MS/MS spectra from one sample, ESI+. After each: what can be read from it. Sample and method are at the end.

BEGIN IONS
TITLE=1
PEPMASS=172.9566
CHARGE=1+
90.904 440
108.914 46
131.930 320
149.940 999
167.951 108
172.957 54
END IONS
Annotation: Reads as inorganic or metal-containing ion. Confidence 0.80. Eluted at 1.7 min.

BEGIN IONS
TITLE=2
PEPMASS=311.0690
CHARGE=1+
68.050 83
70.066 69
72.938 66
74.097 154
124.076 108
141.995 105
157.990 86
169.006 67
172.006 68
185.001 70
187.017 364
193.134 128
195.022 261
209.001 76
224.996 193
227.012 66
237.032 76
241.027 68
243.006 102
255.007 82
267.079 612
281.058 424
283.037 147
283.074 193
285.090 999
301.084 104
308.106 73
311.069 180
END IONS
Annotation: Likely iron adduct ion: FeC12H19N2O4+. Confidence 0.77. Eluted at 1.6 min.

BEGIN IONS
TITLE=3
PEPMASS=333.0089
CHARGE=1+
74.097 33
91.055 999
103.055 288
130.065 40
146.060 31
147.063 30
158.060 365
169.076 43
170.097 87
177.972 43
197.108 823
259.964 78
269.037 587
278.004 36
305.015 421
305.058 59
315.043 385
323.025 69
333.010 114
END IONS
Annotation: Precursor loses CO to 305.015. Fragments with one fitting formula: 103.055 C8H7+, 91.055 C7H7+. Eluted at 1.8 min.

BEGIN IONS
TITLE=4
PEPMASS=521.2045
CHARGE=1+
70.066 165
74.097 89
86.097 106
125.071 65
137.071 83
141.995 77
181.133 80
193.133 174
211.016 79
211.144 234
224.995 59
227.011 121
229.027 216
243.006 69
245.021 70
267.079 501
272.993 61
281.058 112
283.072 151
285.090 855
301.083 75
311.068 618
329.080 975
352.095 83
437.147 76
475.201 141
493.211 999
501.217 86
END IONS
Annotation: Precursor loses CO to 493.211, CH2O2 to 475.201. Fragments with one fitting formula: 125.071 C6H9N2O+, 86.097 C5H12N+, 74.097 C4H12N+. Eluted at 1.5 min.

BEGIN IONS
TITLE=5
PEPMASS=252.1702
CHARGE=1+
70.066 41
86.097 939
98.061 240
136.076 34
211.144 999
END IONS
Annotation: Tentative formulas, best first: C13H22N3O2+ (87% of fragment height). Fragments with one fitting formula: 98.061 C5H8NO+, 86.097 C5H12N+. Eluted at 1.7 min.

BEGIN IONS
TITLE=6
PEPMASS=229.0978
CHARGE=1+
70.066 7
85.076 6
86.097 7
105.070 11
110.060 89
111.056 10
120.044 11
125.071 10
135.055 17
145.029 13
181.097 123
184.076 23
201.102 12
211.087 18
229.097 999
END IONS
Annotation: Ion formula probably C13H13N2O2+. Confidence 0.81. Eluted at 1.8 min.
Peaks:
70.066 C4H8N+
105.070 C8H9+
110.060 C6H8NO+
111.056 C5H7N2O+
120.044 C7H6NO+
125.071 C6H9N2O+
135.055 C7H7N2O+ (loss of C6H6O)
145.029 C9H5O2+ (loss of C4H8N2)
184.076 C12H10NO+ (loss of CH3NO)
201.102 C12H13N2O+ (loss of CO)
211.087 C13H11N2O+ (loss of H2O)
229.097 precursor

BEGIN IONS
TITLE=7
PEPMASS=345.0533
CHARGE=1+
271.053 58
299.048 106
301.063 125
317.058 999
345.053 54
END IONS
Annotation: Tentative formulas, best first: C18H14ClO5+ (80% of fragment height). Precursor loses CO to 317.058, CO2 to 301.063, CH2O2 to 299.048. Eluted at 1.8 min.

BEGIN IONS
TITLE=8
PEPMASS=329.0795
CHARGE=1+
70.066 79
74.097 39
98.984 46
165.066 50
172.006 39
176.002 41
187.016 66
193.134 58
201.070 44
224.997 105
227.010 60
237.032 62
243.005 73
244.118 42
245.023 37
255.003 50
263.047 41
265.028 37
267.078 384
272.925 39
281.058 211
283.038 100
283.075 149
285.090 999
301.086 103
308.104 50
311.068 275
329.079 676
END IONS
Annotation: Tentative formulas, best first: C14H18O7P+ (58% of fragment height). Precursor loses CO to 301.086, CO2 to 285.090, CH2O2 to 283.075. Eluted at 1.6 min.

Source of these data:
Sample origin: Bacillus subtilis
This injection: treatment: untreated control
Project: ChemProp2-Xenobiotic Metabolism
